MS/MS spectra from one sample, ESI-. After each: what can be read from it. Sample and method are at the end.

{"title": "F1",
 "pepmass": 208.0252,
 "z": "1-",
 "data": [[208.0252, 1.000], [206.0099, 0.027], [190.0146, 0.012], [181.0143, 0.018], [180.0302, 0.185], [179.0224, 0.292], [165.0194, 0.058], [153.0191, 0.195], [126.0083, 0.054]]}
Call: Precursor loses CO to 180.0302, HNCO to 165.0194. No confident formula. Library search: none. It comes off at 20.6 min. CE 35.

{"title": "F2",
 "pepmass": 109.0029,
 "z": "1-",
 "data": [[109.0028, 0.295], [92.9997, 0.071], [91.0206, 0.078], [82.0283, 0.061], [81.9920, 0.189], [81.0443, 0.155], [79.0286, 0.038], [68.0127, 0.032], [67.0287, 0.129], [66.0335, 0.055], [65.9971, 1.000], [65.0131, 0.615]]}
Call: Precursor loses HCN to 81.9920, HNCO to 65.9971, CO2 to 65.0131. No confident formula. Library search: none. It comes off at 19.0 min. CE 35.

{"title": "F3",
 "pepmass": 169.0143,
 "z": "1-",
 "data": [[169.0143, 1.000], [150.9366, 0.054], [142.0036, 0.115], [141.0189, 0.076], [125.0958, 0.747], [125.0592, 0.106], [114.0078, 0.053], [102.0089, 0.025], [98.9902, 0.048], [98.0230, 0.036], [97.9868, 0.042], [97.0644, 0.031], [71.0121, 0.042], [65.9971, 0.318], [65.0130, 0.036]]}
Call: Likely magnesium adduct ion: MgC7H3N3O-. The spectrum may be mixed. It comes off at 19.7 min. CE 35.

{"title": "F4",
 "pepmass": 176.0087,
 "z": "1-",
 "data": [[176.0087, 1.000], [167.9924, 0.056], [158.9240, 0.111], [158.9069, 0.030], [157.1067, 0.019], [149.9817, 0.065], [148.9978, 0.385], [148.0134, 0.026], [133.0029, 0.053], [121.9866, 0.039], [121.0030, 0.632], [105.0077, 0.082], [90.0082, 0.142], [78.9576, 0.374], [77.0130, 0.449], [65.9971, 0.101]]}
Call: Precursor loses HCN to 148.9978, C3H2O3 to 90.0082. No confident formula. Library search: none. It comes off at 19.9 min. CE 35.

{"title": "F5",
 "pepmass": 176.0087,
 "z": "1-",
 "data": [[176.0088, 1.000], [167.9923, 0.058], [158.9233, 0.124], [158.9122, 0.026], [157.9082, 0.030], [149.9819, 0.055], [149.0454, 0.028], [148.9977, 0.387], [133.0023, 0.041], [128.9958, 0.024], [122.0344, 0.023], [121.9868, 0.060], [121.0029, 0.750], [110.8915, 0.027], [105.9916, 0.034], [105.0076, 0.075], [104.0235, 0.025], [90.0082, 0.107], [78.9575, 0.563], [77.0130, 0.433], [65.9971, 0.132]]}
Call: Precursor loses HCN to 148.9977, C3H2O3 to 90.0082. No confident formula. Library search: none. It comes off at 20.4 min. CE 35.

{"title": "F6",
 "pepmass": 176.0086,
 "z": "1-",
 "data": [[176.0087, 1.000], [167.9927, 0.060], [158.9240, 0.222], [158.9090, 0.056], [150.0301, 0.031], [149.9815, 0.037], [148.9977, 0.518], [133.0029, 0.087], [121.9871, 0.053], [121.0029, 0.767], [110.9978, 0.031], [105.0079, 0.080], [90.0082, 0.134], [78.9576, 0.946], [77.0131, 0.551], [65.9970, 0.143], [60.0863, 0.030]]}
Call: Precursor loses HCN to 148.9977, C3H2O3 to 90.0082. No confident formula. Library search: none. It comes off at 21.3 min. CE 35.

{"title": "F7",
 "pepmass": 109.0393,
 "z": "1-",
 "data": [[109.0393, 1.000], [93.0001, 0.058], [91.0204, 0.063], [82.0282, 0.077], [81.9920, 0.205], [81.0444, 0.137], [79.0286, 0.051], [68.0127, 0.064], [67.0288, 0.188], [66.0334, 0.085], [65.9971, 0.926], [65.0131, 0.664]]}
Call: Likely magnesium adduct ion: MgC4H7NO-. The spectrum may be mixed. It comes off at 19.2 min. CE 35.

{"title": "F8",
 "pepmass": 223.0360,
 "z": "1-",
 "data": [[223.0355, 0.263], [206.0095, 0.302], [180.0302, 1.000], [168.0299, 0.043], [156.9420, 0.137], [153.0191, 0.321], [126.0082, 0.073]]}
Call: Precursor loses NH3 to 206.0095, HNCO to 180.0302. Candidate ion formulas, none certain: C9H7N2O5- 0.79. If right, neutral C9H8N2O5, [M-H]-. Assuming C9H7N2O5-: peaks explained: 180.0302 C8H6NO4-, 153.0191 C7H5O4-. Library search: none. It comes off at 22.7 min. CE 35.

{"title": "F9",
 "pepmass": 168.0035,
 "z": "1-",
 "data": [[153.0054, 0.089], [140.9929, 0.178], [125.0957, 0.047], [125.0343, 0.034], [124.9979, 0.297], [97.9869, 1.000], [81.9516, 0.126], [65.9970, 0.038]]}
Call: Precursor loses HCN to 140.9929, HNCO to 124.9979. No confident formula. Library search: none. It comes off at 22.7 min. CE 35.

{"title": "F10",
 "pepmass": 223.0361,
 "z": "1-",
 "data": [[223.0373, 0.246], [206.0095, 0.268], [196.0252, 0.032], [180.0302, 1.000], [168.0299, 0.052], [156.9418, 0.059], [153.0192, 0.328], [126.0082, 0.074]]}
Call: Precursor loses NH3 to 206.0095, HNCO to 180.0302. Candidate ion formulas, none certain: C9H7N2O5- 0.87. If right, neutral C9H8N2O5, [M-H]-. Assuming C9H7N2O5-: main product ions: 180.0302 C8H6NO4-, 153.0192 C7H5O4-. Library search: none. It comes off at 21.1 min. CE 35.

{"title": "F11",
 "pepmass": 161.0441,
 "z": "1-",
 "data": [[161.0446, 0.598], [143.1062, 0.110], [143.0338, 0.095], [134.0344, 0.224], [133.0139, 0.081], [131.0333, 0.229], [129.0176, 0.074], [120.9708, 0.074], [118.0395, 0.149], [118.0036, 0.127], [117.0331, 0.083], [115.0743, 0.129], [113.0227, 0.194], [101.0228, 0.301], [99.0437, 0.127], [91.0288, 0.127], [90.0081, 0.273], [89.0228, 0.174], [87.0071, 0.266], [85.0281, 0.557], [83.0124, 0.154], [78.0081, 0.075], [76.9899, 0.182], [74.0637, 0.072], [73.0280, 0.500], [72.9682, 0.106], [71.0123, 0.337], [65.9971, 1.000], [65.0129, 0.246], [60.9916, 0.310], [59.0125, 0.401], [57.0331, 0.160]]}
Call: Precursor loses HCN to 134.0344, CH2O to 131.0333, HNCO to 118.0395, C2H4O2 to 101.0228. No confident formula. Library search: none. It comes off at 21.6 min. CE 35.

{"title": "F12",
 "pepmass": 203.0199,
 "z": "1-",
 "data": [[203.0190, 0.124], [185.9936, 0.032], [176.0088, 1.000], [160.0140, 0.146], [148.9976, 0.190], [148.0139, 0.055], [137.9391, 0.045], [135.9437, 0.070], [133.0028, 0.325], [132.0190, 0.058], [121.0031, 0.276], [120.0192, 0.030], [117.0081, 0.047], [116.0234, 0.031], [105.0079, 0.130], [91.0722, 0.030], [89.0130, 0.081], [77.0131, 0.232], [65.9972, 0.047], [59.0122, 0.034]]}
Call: Precursor loses HCN to 176.0088, HNCO to 160.0140. No confident formula. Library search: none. It comes off at 22.8 min. CE 35.

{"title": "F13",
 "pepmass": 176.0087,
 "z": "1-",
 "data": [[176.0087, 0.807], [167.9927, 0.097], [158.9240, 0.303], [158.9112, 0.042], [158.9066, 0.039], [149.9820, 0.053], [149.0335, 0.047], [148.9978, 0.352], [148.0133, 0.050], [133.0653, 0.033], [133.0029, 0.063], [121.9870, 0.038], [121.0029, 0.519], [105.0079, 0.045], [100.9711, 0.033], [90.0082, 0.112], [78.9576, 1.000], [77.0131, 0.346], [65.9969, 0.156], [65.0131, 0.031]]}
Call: Precursor loses HCN to 148.9978, C3H2O3 to 90.0082. No confident formula. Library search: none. It comes off at 22.9 min. CE 35.

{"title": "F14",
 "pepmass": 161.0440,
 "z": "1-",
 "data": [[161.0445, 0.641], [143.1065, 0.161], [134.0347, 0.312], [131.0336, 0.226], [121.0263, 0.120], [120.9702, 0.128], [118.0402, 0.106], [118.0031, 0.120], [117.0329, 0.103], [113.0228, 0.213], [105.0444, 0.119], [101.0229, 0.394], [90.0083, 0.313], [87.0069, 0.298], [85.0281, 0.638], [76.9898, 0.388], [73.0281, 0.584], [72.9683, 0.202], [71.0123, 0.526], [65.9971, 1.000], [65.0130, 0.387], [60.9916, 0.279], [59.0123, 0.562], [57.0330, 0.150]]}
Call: Precursor loses C2H4O2 to 101.0229. No confident formula. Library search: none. The spectrum may be mixed. It comes off at 22.1 min. CE 35.

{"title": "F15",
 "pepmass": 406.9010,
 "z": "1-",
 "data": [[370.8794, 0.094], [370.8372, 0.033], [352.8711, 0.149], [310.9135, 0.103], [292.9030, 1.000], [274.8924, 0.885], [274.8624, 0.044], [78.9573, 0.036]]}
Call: Reads as inorganic or metal-containing ion. It comes off at 22.5 min. CE 35.

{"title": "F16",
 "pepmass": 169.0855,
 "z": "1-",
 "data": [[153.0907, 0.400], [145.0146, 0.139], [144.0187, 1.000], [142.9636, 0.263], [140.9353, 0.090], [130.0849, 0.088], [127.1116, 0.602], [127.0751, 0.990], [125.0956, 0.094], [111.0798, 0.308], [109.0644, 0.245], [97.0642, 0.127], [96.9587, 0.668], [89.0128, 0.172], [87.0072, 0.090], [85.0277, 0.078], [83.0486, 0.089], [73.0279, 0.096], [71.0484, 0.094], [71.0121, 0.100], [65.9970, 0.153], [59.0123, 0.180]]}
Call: Precursor loses C2H2O to 127.0751. No confident formula. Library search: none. The spectrum may be mixed. It comes off at 20.0 min. CE 35.

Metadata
Run details: blank or medium control
